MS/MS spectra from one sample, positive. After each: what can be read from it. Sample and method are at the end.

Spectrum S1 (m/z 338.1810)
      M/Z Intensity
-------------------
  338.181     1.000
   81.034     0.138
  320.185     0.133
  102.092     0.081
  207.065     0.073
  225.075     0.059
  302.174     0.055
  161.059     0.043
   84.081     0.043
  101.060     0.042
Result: Fragments with one fitting formula: 102.092 C5H12NO+, 101.060 C5H9O2+, 84.081 C5H10N+, 81.034 C5H5O+. Often a marker: 84.081 (lysine or pipecolate immonium); isomers are possible. RT 22 s.

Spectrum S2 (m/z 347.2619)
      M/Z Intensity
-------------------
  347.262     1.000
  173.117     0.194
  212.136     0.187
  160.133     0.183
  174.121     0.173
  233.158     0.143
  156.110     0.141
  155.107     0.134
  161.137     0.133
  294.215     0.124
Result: Best ion formula, uncertain: C18H36NO5+. What was isolated is the M+1 isotope of that ion. RT 231 s.

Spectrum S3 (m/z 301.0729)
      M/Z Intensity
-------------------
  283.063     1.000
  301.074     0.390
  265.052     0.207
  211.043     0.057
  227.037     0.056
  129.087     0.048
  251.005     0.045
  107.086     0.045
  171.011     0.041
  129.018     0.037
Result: Losses from the precursor: H2O to 283.063, 2 H2O to 265.052. RT 226 s.

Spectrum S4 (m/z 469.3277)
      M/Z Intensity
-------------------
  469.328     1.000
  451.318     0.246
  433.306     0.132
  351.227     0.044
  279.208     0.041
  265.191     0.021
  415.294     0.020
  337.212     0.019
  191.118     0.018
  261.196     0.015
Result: Best ion formula, uncertain: C25H45N2O6+. RT 250 s.
Peak formulas, by exact mass: 191.118 C11H15N2O+; 261.196 C16H25N2O+; 265.191 C15H25N2O2+; 279.208 C16H27N2O2+; 433.306 C25H41N2O4+ (2 H2O lost); 451.318 C25H43N2O5+ (H2O lost); 469.328 C25H45N2O6+ (precursor)

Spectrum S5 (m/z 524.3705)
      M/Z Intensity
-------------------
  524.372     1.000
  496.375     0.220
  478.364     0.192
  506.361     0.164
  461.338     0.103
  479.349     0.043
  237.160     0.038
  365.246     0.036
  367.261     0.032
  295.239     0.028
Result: Losses from the precursor: H2O to 506.361, CH3NO to 479.349. Ranked ion formulas (unconfirmed): C28H50N3O6+ 0.35. RT 257 s.

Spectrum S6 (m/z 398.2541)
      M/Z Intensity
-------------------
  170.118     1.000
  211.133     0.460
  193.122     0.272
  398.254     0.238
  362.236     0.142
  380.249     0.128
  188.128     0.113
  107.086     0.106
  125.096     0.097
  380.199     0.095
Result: Best ion formula, uncertain: C21H36NO6+. RT 256 s.
Peak formulas, by exact mass: 107.086 C8H11+; 125.096 C8H13O+; 170.118 C9H16NO2+; 188.128 C9H18NO3+; 193.122 C12H17O2+; 211.133 C12H19O3+; 398.254 C21H36NO6+ (precursor)

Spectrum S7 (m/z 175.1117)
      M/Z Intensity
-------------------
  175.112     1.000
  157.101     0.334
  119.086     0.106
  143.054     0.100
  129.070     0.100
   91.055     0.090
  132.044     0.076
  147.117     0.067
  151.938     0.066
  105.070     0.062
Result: Composition C12H15O+; not identified further. This scan alone may not settle the call. RT 220 s.
Peak formulas, by exact mass: 91.055 C7H7+ (C5H8O lost); 105.070 C8H9+ (C4H6O lost); 119.086 C9H11+ (C3H4O lost); 129.070 C10H9+ (C2H6O lost); 147.117 C11H15+ (CO lost); 157.101 C12H13+ (H2O lost); 175.112 C12H15O+ (precursor)

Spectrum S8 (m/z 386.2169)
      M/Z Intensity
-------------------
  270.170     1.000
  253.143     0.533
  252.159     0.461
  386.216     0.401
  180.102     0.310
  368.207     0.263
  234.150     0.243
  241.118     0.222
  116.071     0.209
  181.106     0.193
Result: Ion C19H32NO7+, likely [M+H]+ of C19H31NO7; structure open. RT 251 s.
Peak formulas, by exact mass: 116.071 C5H10NO2+; 180.102 C10H14NO2+; 234.150 C14H20NO2+; 252.159 C14H22NO3+; 253.143 C14H21O4+; 270.170 C14H24NO4+; 368.207 C19H30NO6+ (H2O lost); 386.216 C19H32NO7+ (precursor)

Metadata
Organism: Mus musculus
Mass spectrometer: Q Exactive
Study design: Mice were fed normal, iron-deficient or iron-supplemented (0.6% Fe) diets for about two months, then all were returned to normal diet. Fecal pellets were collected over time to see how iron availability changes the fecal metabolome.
Extract: methanol-water (4:1)
Health: healthy
Method: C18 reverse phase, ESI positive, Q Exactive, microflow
Time: day 75
Treatment: iron-supplemented diet (0.6% Fe)
Diet phase: returned to normal diet
Material: feces
Project: 09182020 Mouse diet study microflow
Keywords: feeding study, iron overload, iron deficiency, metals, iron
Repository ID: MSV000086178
